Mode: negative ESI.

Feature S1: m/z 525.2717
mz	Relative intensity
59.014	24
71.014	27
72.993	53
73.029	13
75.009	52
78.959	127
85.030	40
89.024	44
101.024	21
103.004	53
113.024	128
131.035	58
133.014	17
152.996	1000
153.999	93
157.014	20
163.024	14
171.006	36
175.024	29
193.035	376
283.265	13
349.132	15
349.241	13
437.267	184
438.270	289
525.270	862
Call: Low-mass fragments fit 131.035 C5H7O4-, 113.024 C5H5O3-, 103.004 C3H3O4-, 75.009 C2H3O3-, 72.993 C2HO3-. Elutes at 3.8 min. Energy setting: 30.

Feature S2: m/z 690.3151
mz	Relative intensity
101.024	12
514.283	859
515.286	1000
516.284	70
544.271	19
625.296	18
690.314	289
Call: C32H52NO13S-; most likely C32H53NO13S as [M-H]-. No structure assigned. This scan alone may not settle the call. Elutes at 3.8 min. Energy setting: 30.
Peaks:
- 514.283: C26H44NO7S- (loss of C6H8O6)
- 515.286: C26H43O10- (loss of C6H9NO3S)
- 516.284: C22H46NO10S- (loss of C10H6O3)
- 690.314: C32H52NO13S- (precursor)

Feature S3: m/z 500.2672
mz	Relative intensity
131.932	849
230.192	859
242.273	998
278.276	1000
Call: Best ion formula, uncertain: C25H42NO7S-. This scan alone may not settle the call. Elutes at 3.8 min. Energy setting: 30.

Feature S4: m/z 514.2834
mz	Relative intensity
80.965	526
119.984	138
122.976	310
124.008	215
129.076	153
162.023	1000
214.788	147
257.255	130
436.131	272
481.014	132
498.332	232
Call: Best ion formula, uncertain: C26H44NO7S-. Elutes at 3.8 min. Energy setting: 30.
Candidates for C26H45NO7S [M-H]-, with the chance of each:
- 0.20 CC(CCC(=O)NCCS(=O)(=O)O)C1CCC2C3(O)CCC4CC(O)CCC4(C)C3CC(O)C12C
- 0.04 taurohyocholic acid, CC(CCC(=O)NCCS(=O)(=O)O)C1CCC2C3C(O)C(O)C4CC(O)CCC4(C)C3CCC12C
- 0.76 not listed
Peaks:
- 80.965: HO3S-
- 122.976: C2H3O4S-
- 124.008: C2H6NO3S-
- 162.023: C5H8NO3S-

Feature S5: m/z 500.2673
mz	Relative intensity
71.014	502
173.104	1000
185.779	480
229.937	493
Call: Best ion formula, uncertain: C25H42NO7S-. This scan alone may not settle the call. Elutes at 3.8 min. Energy setting: 30.

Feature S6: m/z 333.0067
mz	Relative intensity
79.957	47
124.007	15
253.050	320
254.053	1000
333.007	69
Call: Best ion formula, uncertain: C15H9O7S-. This scan alone may not settle the call. Some main peaks are unassigned, so the spectrum may be mixed. Elutes at 3.8 min. Energy setting: 30.

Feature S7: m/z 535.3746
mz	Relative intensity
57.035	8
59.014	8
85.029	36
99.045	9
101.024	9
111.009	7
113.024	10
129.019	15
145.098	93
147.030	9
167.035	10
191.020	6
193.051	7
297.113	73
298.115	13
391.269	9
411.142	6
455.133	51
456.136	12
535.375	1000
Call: Best ion formula, uncertain: C30H51N2O6-. This scan alone may not settle the call. Elutes at 3.9 min. Energy setting: 30.
Peaks:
- 57.035: C3H5O-
- 59.014: C2H3O2-
- 85.029: C4H5O2-
- 99.045: C5H7O2-
- 101.024: C4H5O3-
- 111.009: C5H3O3-
- 113.024: C5H5O3-
- 129.019: C5H5O4-
- 145.098: C6H13N2O2-
- 147.030: C5H7O5-
- 167.035: C8H7O4-
- 193.051: C10H9O4-
- 535.375: C30H51N2O6- (precursor)

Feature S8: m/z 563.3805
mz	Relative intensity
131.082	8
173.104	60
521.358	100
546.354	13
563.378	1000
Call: [M-H]- of C30H52N4O6; probably Arg-CA, CC(CCC(=O)NC(CCCNC(=N)N)C(=O)O)C1CCC2C3C(O)CC4CC(O)CCC4(C)C3CC(O)C12C or a near isomer. Class: Steroids and steroid derivatives. Elutes at 3.9 min. Energy setting: 30.
Peaks:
- 131.082: C5H11N2O2-
- 173.104: C6H13N4O2-
- 521.358: C29H49N2O6- (loss of CH2N2)
- 546.354: C30H48N3O6- (loss of NH3)
- 563.378: C30H51N4O6- (precursor)

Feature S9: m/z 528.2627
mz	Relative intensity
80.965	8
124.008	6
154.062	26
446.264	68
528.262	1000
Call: Best ion formula, uncertain: C26H42NO8S-. This scan alone may not settle the call. Elutes at 3.9 min. Energy setting: 30.

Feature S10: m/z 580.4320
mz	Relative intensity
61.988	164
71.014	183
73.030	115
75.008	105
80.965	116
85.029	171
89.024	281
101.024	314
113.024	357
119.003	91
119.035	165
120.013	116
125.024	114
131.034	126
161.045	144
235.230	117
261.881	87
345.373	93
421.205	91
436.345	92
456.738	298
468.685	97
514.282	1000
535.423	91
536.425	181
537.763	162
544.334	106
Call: Low-mass fragments fit 161.045 C6H9O5-, 125.024 C6H5O3-, 119.035 C4H7O4-, 113.024 C5H5O3-, 101.024 C4H5O3-, 89.024 C3H5O3-, 85.029 C4H5O2-, 75.008 C2H3O3-, 73.030 C3H5O2-, 71.014 C3H3O2-. Elutes at 3.9 min. Energy setting: 30.

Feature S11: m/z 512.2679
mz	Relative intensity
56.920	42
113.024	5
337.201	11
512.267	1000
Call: Best ion formula, uncertain: C26H42NO7S-. Another ion of the same compound would help confirm this. Elutes at 3.9 min. Energy setting: 30.

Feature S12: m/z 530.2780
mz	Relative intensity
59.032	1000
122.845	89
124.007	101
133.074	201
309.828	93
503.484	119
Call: Best ion formula, uncertain: C26H44NO8S-. This scan alone may not settle the call. Some main peaks are unassigned, so the spectrum may be mixed. Elutes at 3.9 min. Energy setting: 30.

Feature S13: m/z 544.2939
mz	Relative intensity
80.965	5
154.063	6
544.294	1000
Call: C27H46NO8S-; most likely C26H45NO6S as [M+HCOO]-. No structure assigned. Another ion of the same compound would help confirm this. Elutes at 3.9 min. Energy setting: 30.
Peaks:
- 80.965: HO3S-
- 154.063: C8H10O3-•
- 544.294: C27H46NO8S- (precursor)

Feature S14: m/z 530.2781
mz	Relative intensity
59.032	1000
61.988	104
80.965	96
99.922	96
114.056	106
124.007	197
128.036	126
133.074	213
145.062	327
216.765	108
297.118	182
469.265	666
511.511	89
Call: Best ion formula, uncertain: C26H44NO8S-. This scan alone may not settle the call. Elutes at 3.9 min. Energy setting: 30.

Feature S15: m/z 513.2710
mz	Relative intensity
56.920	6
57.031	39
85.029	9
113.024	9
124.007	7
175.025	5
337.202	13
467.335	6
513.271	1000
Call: Best ion formula, uncertain: C26H41O10-. Another ion of the same compound would help confirm this. Elutes at 3.9 min. Energy setting: 30.

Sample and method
Organism: Mus musculus
Instrument: Thermo Orbitrap Exploris 120
Material: ileal contents
Strain: C57BL/6J
Treatment: sodium fluoride (gavage)
Dose: 24 mg/kg
Time: 8 weeks
Extract: 80% methanol-water
Title: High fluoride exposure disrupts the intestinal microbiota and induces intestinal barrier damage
